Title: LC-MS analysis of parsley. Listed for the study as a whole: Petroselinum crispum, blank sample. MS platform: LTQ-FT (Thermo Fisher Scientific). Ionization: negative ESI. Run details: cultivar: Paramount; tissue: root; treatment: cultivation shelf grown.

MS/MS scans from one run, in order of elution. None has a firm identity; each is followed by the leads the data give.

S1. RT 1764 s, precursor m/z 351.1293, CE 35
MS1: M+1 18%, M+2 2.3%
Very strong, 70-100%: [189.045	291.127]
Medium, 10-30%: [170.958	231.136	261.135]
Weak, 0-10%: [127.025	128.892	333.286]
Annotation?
Tentative composition C14H23O10-. This scan alone may not settle the call. Much of the strong signal is not assigned to this ion.

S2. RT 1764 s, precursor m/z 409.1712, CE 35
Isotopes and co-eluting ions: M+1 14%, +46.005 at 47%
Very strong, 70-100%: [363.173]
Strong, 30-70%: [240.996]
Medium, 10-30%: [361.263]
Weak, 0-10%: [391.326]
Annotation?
Composition C17H29O11-; not identified further. This scan alone may not settle the call. Much of the strong signal is not assigned to this ion.

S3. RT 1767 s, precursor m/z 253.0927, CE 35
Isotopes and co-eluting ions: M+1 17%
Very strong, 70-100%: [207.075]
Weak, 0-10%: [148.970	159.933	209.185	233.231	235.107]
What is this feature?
Tentative composition C9H17O8-. This scan alone may not settle the call. Much of the strong signal is not assigned to this ion.

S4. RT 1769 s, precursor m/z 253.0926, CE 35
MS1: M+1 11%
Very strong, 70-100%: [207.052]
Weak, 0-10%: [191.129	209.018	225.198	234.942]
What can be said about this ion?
Tentative composition C9H17O8-. This scan alone may not settle the call.

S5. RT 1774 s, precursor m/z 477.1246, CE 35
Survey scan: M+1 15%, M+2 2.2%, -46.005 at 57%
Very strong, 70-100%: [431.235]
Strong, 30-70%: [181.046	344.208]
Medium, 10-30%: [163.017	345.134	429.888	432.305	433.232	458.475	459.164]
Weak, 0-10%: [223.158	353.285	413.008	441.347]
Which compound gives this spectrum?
Tentative composition C19H25O14-. This scan alone may not settle the call. Much of the strong signal is not assigned to this ion.

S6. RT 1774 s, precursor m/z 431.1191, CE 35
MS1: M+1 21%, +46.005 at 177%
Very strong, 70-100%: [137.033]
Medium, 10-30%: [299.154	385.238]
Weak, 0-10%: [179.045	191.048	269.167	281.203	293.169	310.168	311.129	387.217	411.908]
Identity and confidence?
Tentative composition C18H23O12-. Another ion of the same compound would help confirm this. Much of the strong signal is not assigned to this ion.

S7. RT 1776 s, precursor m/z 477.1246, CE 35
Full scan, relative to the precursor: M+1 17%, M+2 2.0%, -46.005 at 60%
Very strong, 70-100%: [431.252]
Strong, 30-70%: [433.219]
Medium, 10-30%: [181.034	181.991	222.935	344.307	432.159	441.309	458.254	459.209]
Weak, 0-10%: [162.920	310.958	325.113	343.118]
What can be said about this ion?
Tentative composition C19H25O14-. This scan alone may not settle the call. Much of the strong signal is not assigned to this ion.

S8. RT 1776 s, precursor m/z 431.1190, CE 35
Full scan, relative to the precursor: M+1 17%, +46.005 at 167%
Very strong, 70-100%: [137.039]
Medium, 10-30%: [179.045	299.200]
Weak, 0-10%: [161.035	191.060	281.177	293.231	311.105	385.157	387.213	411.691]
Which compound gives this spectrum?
Tentative composition C18H23O12-. Another ion of the same compound would help confirm this. (p = 0.76)

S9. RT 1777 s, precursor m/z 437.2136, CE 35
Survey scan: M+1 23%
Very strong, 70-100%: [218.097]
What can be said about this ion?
Ranked ion formulas (unconfirmed): C18H33N2O10-, score 0.48.

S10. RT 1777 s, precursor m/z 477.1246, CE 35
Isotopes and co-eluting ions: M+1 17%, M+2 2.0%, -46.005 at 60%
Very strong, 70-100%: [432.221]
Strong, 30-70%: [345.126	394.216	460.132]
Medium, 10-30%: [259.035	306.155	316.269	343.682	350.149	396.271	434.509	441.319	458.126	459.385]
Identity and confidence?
Tentative composition C19H25O14-. This scan alone may not settle the call. Much of the strong signal is not assigned to this ion.

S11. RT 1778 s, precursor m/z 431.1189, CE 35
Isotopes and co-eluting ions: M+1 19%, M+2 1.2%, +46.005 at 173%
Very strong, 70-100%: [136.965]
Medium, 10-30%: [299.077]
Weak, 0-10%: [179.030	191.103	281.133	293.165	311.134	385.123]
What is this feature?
Tentative composition C18H23O12-. Another ion of the same compound would help confirm this. Much of the strong signal is not assigned to this ion.

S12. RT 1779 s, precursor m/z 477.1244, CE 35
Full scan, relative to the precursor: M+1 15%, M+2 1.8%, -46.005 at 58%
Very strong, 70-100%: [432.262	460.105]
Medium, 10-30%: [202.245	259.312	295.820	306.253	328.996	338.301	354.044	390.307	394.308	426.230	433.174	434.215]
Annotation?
Tentative composition C19H25O14-. This scan alone may not settle the call. Much of the strong signal is not assigned to this ion.

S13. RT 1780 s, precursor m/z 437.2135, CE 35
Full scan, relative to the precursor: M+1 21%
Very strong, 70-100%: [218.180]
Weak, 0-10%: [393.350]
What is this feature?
Tentative composition C18H33N2O10-. Another ion of the same compound would help confirm this.

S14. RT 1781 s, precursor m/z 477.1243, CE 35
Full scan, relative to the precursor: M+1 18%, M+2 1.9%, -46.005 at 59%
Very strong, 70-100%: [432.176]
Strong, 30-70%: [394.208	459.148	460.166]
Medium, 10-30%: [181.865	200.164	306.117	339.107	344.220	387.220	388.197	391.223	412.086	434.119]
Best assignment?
Tentative composition C19H25O14-. This scan alone may not settle the call. Much of the strong signal is not assigned to this ion.

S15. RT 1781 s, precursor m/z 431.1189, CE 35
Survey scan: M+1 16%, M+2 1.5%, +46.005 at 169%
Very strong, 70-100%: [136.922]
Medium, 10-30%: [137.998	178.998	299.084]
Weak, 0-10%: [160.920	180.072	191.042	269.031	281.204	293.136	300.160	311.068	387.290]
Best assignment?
Tentative composition C18H23O12-. Another ion of the same compound would help confirm this. Much of the strong signal is not assigned to this ion.

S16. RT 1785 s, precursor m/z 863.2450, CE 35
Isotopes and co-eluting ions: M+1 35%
Very strong, 70-100%: [431.266 [C22H39O8-]]
Weak, 0-10%: [432.311]
Which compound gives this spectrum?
C36H47O24-; most likely C18H24O12 as [2M-H]-. No structure assigned. Another ion of the same compound would help confirm this. (p = 0.76)

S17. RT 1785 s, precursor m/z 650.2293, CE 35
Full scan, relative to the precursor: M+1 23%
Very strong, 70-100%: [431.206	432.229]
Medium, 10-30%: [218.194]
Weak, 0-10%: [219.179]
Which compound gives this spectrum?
Ranked ion formulas (unconfirmed): C35H35F3N3O4S-, score 0.31; C38H34F2N3O3S-, score 0.29.

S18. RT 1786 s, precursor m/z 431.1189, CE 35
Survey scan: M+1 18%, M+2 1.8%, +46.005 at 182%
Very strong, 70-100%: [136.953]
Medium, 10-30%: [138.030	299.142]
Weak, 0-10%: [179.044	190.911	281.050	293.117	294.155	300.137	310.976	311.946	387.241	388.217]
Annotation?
Composition C18H23O12-; not identified further. This scan alone may not settle the call. Much of the strong signal is not assigned to this ion.

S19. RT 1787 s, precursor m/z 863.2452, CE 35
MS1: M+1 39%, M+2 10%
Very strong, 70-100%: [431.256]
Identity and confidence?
Tentative composition C36H47O24-. Another ion of the same compound would help confirm this.

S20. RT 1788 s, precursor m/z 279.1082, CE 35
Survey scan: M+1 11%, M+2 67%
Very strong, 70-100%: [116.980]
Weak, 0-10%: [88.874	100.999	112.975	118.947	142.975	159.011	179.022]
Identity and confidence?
Composition C11H19O8-; not identified further. This scan alone may not settle the call. Much of the strong signal is not assigned to this ion.

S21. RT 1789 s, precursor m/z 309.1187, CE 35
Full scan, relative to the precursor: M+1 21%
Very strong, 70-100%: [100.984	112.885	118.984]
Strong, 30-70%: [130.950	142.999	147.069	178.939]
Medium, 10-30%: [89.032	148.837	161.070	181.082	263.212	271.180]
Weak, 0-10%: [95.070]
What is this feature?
Composition C12H21O9-; not identified further. This scan alone may not settle the call. Much of the strong signal is not assigned to this ion.

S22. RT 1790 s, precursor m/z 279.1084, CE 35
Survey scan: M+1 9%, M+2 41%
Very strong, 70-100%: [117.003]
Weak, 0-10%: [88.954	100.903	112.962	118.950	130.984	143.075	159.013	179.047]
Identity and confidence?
Composition C11H19O8-; not identified further. This scan alone may not settle the call. Much of the strong signal is not assigned to this ion.

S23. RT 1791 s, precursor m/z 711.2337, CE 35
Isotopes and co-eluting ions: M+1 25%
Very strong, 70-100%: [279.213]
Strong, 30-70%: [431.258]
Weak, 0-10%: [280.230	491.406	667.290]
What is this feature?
Ranked ion formulas (unconfirmed): C23H44N4O19P-, score 0.64.

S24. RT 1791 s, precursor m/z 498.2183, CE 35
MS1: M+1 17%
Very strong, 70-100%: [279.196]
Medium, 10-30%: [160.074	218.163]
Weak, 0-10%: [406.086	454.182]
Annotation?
Not annotated.

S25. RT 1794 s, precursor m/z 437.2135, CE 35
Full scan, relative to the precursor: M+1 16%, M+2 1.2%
Very strong, 70-100%: [218.054 [C7H10N2O6-•]]
Strong, 30-70%: [219.066 [C12H11O4-]]
Weak, 0-10%: [376.676	394.069	420.235]
What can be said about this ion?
Tentative composition C18H33N2O10-. Another ion of the same compound would help confirm this. (p = 0.65)

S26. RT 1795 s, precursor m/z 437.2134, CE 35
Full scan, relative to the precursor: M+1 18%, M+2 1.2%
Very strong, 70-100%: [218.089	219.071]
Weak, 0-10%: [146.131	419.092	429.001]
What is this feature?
Tentative composition C18H33N2O10-. Another ion of the same compound would help confirm this.

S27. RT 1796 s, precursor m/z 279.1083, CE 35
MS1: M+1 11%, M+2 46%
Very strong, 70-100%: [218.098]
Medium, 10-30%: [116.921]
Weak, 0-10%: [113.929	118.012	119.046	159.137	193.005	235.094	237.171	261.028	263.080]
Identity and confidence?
Composition C11H19O8-; not identified further. This scan alone may not settle the call. Much of the strong signal is not assigned to this ion.

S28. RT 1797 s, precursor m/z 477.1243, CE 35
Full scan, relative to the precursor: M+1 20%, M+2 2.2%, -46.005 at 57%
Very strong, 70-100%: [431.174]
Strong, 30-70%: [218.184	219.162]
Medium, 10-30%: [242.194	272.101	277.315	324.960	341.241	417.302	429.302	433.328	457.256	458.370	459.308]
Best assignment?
Tentative composition C19H25O14-. Another ion of the same compound would help confirm this. Much of the strong signal is not assigned to this ion.

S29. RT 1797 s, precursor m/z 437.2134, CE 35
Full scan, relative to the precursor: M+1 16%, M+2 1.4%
Very strong, 70-100%: [218.098 [C16H12N-]]
Strong, 30-70%: [219.194]
Weak, 0-10%: [146.017	352.211	420.173]
Best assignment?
Tentative composition C18H33N2O10-. Another ion of the same compound would help confirm this. (p = 0.63)
